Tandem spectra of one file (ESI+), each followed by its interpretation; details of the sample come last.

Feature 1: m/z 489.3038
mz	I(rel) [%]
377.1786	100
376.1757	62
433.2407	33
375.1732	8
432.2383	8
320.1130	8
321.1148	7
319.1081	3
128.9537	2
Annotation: Best ion formula, uncertain: C29H44O4P+. The selected precursor is its M+2 isotope peak. RT 772 s.

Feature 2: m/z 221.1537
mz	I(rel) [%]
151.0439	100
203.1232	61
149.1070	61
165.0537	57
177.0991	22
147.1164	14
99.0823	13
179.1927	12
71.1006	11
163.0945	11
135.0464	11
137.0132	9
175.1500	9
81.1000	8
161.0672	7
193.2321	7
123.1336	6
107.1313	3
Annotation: Best ion formula, uncertain: C14H21O2+. Much of the strong signal is not assigned to this ion. RT 767 s.

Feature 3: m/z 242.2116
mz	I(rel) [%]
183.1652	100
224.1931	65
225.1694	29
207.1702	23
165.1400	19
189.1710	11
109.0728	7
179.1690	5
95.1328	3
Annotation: The ion is C14H28NO2+. This scan alone may not settle the call. Much of the strong signal is not assigned to this ion. RT 720 s.

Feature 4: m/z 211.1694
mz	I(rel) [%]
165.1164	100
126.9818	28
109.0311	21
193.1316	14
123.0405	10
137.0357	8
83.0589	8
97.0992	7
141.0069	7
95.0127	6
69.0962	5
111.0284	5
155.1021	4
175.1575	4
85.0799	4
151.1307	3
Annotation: The ion is C13H23O2+. This scan alone may not settle the call. Much of the strong signal is not assigned to this ion. RT 684 s.

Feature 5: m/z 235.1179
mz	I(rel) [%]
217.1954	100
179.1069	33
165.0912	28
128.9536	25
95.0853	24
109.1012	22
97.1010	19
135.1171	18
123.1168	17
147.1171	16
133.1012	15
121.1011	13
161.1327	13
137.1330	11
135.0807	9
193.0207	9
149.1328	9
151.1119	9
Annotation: Fragments with one fitting formula: 97.1010 C7H13+, 95.0853 C7H11+. RT 684 s.

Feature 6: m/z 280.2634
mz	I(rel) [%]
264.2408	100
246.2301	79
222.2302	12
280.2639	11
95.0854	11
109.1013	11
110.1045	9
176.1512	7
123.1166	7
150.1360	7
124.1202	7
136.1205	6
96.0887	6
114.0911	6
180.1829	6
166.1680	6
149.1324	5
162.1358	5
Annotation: The ion is C18H34NO+. This scan alone may not settle the call. Much of the strong signal is not assigned to this ion. RT 791 s.

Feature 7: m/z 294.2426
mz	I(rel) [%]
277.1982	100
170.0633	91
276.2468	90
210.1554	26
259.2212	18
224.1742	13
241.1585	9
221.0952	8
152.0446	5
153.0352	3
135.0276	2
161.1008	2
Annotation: Best ion formula, uncertain: C18H32NO2+. This scan alone may not settle the call. Much of the strong signal is not assigned to this ion. RT 716 s.

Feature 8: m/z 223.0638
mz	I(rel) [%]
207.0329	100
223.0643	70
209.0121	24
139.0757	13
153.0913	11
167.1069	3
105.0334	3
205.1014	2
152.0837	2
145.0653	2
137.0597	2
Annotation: Likely siloxane background ion. (p = 0.95). RT 727 s.

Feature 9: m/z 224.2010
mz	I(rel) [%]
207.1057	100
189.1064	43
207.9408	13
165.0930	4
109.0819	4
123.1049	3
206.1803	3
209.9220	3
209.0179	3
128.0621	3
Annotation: Best ion formula, uncertain: C14H26NO+. Much of the strong signal is not assigned to this ion. RT 726 s.

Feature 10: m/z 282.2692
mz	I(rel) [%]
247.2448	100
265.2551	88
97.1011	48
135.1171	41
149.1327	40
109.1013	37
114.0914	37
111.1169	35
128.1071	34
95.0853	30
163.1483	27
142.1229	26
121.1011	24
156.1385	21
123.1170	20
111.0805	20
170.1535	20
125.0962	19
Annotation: Not annotated. RT 785 s.

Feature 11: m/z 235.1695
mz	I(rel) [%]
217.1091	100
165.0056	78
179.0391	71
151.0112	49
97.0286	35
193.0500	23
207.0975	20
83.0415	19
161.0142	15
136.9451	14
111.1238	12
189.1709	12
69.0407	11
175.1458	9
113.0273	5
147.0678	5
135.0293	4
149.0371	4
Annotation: The ion is C15H23O2+. This scan alone may not settle the call. Much of the strong signal is not assigned to this ion. RT 747 s.

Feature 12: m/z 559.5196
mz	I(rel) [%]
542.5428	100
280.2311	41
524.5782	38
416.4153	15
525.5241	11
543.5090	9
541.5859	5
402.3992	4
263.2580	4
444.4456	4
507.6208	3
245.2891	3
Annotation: Best ion formula, uncertain: C36H67N2O2+. This scan alone may not settle the call. Much of the strong signal is not assigned to this ion. RT 788 s.

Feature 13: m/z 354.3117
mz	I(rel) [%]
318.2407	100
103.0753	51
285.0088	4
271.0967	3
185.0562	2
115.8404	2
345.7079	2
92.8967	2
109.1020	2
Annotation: Likely siloxane background ion. This scan alone may not settle the call. (p = 0.93). RT 723 s.

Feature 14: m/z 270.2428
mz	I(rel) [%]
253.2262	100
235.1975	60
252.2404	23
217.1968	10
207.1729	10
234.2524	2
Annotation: The ion is C16H32NO2+. This scan alone may not settle the call. Much of the strong signal is not assigned to this ion. RT 761 s.

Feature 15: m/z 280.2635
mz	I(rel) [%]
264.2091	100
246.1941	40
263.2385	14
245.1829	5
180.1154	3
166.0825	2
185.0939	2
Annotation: Best ion formula, uncertain: C18H34NO+. Much of the strong signal is not assigned to this ion. RT 723 s.

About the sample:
Species: Homo sapiens
Mass spectrometer: LTQ Orbitrap Velos
Preparation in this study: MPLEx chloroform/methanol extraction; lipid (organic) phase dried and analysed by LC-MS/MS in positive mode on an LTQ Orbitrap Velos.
Sample metadata: method: lipidomics, positive mode; material: Calu-3 2B4 cells; time: 24 hours; treatment: MERS-CoV delta16 mutant infection
Study: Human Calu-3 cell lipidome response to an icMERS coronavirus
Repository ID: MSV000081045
